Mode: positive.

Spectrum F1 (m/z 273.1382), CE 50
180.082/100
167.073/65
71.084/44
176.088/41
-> Composition C19H17N2+; not identified further. This scan alone may not settle the call. RT = 18.4 min

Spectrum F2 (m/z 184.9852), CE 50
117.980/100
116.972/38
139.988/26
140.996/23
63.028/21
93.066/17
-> Reads as inorganic or metal-containing ion. RT = 18.4 min

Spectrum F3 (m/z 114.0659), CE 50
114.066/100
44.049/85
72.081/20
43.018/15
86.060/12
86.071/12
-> Likely Creatinine, CN1CC(=O)NC1=N (C4H7N3O, [M+H]+). Class: Carboxylic acids and derivatives. RT = 18.3 min.
Peak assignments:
- 43.018: C2H3O+ loss of C2H5N3
- 44.049: C2H6N+ loss of C2H2N2O
- 86.071: C3H8N3+ loss of CO
- 114.066: precursor
Structure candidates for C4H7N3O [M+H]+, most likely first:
- Creatinine, CN1CC(=O)NC1=N 0.87
- something else 0.13

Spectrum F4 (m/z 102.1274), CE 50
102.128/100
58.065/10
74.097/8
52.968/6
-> Likely formula C6H15N ([M+H]+, ion C6H16N+). Class: Organonitrogen compounds. RT = 18.4 min.
Peak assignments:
- 58.065: C3H8N+ loss of C3H8
- 74.097: C4H12N+ loss of C2H4
- 102.128: precursor
Structure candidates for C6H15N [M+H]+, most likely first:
- Triethylamine, CCN(CC)CC 0.30
- hexylamine, CCCCCCN 0.17
- methanidyl(pentan-2-yl)azanium, [CH2-][NH2+]C(C)CCC 0.05
- something else 0.48

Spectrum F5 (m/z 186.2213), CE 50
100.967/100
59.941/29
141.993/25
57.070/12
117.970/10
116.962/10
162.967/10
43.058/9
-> Best ion formula, uncertain: C12H28N+. Much of the strong signal is not assigned to this ion. The spectrum may be mixed. RT = 18.4 min

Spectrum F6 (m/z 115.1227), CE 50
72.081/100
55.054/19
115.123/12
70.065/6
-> Likely formula C6H14N2 ([M+H]+, ion C6H15N2+). RT = 18.4 min.
Peak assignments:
- 55.054: C4H7+ loss of C2H8N2
- 70.065: C4H8N+ loss of C2H7N
- 72.081: C4H10N+ loss of C2H5N
- 115.123: precursor
Structure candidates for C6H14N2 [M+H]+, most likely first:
- 2,4,5-trimethylimidazolidine, CC1NC(C)C(C)N1 0.05
- 2-methyl-1,3-diazepane, CC1NCCCCN1 0.04
- N'-ethenylbutane-1,4-diamine, C=CNCCCCN 0.04
- 2-(aziridin-1-yl)-2-methylpropan-1-amine, CC(C)(CN)N1CC1 0.03
- something else 0.84

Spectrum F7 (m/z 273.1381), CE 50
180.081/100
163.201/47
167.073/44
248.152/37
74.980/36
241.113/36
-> Best ion formula, uncertain: C19H17N2+. This scan alone may not settle the call. Much of the strong signal is not assigned to this ion. RT = 18.3 min

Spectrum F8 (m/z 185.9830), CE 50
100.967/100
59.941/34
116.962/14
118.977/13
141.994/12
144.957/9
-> Reads as inorganic or metal-containing ion. RT = 18.3 min

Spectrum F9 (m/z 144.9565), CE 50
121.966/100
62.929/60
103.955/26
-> Reads as inorganic or metal-containing ion. The spectrum may be mixed. RT = 18.4 min

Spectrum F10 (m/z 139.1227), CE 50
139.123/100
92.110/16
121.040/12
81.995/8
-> Composition C8H15N2+; not identified further. This scan alone may not settle the call. RT = 18.2 min

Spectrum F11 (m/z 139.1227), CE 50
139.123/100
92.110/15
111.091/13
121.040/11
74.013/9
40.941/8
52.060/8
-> Composition C8H15N2+; not identified further. This scan alone may not settle the call. RT = 18.3 min

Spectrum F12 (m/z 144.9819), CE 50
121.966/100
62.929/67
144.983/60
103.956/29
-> Reads as inorganic or metal-containing ion. This scan alone may not settle the call. The spectrum may be mixed. RT = 18.4 min

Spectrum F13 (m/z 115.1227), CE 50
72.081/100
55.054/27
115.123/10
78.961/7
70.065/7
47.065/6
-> Likely formula C6H14N2 ([M+H]+, ion C6H15N2+). RT = 18.3 min.
Peak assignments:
- 55.054: C4H7+ loss of C2H8N2
- 70.065: C4H8N+ loss of C2H7N
- 72.081: C4H10N+ loss of C2H5N
- 115.123: precursor
Structure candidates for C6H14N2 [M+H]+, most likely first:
- 2,4,5-trimethylimidazolidine, CC1NC(C)C(C)N1 0.05
- 2-methyl-1,3-diazepane, CC1NCCCCN1 0.04
- N'-ethenylbutane-1,4-diamine, C=CNCCCCN 0.04
- 2-(aziridin-1-yl)-2-methylpropan-1-amine, CC(C)(CN)N1CC1 0.03
- something else 0.84

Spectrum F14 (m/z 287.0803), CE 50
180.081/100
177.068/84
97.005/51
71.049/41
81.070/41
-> Likely formula C9H20O6P2 ([M+H]+, ion C9H21O6P2+). RT = 18.4 min.
Peak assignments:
- 71.049: C4H7O+
- 81.070: C6H9+
- 97.005: CH6O3P+
- 177.068: C7H14O3P+
Structure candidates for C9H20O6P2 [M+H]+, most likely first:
- CCC1(COP(C)(=O)OC)COP(C)(=O)OC1 0.31
- something else 0.69

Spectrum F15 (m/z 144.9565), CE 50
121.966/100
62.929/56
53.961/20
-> Reads as inorganic or metal-containing ion. This scan alone may not settle the call. The spectrum may be mixed. RT = 18.3 min

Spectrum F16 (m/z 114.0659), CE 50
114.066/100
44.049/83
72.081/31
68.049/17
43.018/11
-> Likely formula C4H7N3O ([M+H]+, ion C4H8N3O+). RT = 18.2 min.
Peak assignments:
- 43.018: C2H3O+ loss of C2H5N3
- 44.049: C2H6N+ loss of C2H2N2O
- 114.066: precursor
Structure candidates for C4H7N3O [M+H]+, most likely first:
- Creatinine, CN1CC(=O)NC1=N 0.26
- something else 0.74

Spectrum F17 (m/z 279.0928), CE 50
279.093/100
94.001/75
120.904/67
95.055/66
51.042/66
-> Best ion formula, uncertain: C18H16OP+. This scan alone may not settle the call. Much of the strong signal is not assigned to this ion. RT = 18.3 min

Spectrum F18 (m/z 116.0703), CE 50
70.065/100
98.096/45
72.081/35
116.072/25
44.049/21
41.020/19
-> Likely formula C5H9NO2 ([M+H]+, ion C5H10NO2+). Class: Carboxylic acids and derivatives. The spectrum may be mixed. RT = 18.4 min.
Peak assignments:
- 44.049: C2H6N+ loss of C3H4O2
- 70.065: C4H8N+ loss of CH2O2
- 72.081: C4H10N+ loss of CO2
- 116.072: precursor
Structure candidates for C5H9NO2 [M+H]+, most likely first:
- Proline, O=C(O)C1CCCN1 0.32
- 3-amino-4-methyloxolan-2-one, CC1COC(=O)C1N 0.04
- 3-amino-4,4-dimethyloxetan-2-one, CC1(C)OC(=O)C1N 0.03
- something else 0.61

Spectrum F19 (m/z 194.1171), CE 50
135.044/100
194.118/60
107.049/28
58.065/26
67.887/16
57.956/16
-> Precursor loses C3H9N to 135.044. RT = 18.2 min

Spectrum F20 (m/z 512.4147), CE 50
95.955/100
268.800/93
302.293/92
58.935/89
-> Best ion formula, uncertain: C26H58NO8+. This scan alone may not settle the call. Much of the strong signal is not assigned to this ion. RT = 18.4 min

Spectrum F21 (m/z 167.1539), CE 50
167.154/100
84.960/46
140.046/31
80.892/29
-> Best ion formula, uncertain: C10H19N2+. This scan alone may not settle the call. Much of the strong signal is not assigned to this ion. The spectrum may be mixed. RT = 18.2 min

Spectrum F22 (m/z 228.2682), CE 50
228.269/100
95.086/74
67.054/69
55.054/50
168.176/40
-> Best ion formula, uncertain: C15H34N+. The spectrum may be mixed. RT = 18.3 min

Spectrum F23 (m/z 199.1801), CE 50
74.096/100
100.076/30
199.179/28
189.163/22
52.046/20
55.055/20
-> Likely formula C11H22N2O ([M+H]+, ion C11H23N2O+). Class: Organic carbonic acids and derivatives. RT = 18.4 min.
Peak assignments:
- 55.055: C4H7+
- 74.096: C4H12N+
- 100.076: C5H10NO+ loss of C6H13N
- 199.179: precursor
Structure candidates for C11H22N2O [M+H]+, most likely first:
- 3-cyclohexyl-1,1-diethylurea, CCN(CC)C(=O)NC1CCCCC1 0.34
- something else 0.66

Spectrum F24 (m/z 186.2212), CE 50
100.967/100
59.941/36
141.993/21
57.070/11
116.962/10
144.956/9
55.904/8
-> Best ion formula, uncertain: C12H28N+. Much of the strong signal is not assigned to this ion. The spectrum may be mixed. RT = 18.3 min

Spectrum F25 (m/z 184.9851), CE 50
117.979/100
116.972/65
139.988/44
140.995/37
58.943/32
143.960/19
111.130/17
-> Reads as inorganic or metal-containing ion. RT = 18.2 min

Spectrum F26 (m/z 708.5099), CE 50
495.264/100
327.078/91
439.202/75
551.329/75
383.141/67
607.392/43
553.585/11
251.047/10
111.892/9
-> Formula candidates: C44H71NO4P+ (score 0.29, explains 84%). RT = 18.4 min

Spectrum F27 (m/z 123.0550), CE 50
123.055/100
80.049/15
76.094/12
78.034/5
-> Likely formula C6H6N2O ([M+H]+, ion C6H7N2O+). RT = 18.4 min.
Peak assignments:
- 78.034: C5H4N+ loss of CH3NO
- 80.049: C5H6N+ loss of HNCO
- 123.055: precursor
Structure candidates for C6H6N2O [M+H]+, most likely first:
- Nicotinamide, NC(=O)c1cccnc1 0.32
- 4,5-dihydro-1H-pyrrolo[3,4-b]pyrrol-6-one, O=C1NCc2cc[nH]c21 0.04
- something else 0.64

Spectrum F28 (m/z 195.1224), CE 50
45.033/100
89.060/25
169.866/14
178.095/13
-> Likely formula C8H18O5 ([M+H]+, ion C8H19O5+). RT = 18.3 min.
Peak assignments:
- 45.033: C2H5O+
- 89.060: C4H9O2+

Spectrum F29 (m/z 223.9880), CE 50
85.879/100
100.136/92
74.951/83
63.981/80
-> Reads as inorganic or metal-containing ion. RT = 18.4 min

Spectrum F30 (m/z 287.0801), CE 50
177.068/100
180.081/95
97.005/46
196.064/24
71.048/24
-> [M+H]+ of C9H20O6P2; best candidate, uncertain: CCC1(COP(C)(=O)OC)COP(C)(=O)OC1. This scan alone may not settle the call. RT = 18.3 min.
Peak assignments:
- 71.048: C4H7O+
- 97.005: CH6O3P+
- 177.068: C7H14O3P+
Structure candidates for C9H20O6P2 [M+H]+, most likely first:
- CCC1(COP(C)(=O)OC)COP(C)(=O)OC1 0.66
- something else 0.34

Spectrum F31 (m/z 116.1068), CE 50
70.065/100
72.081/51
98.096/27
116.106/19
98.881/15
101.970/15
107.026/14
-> Composition C6H14NO+; not identified further. This scan alone may not settle the call. RT = 18.4 min.
Peak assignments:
- 70.065: C4H8N+ loss of C2H6O
- 72.081: C4H10N+ loss of C2H4O
- 98.096: C6H12N+ loss of H2O
- 116.106: precursor

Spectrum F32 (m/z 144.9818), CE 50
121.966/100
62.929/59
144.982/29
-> Reads as inorganic or metal-containing ion. The spectrum may be mixed. RT = 18.3 min

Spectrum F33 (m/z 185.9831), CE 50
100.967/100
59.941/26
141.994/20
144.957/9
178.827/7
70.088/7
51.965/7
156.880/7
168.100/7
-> Reads as inorganic or metal-containing ion. RT = 18.3 min

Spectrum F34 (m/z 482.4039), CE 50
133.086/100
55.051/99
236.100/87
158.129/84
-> Best ion formula, uncertain: C25H56NO7+. This scan alone may not settle the call. Much of the strong signal is not assigned to this ion. RT = 18.3 min

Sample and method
Instrument: Thermo Orbitrap Exploris 240
Run type: blank
Dataset: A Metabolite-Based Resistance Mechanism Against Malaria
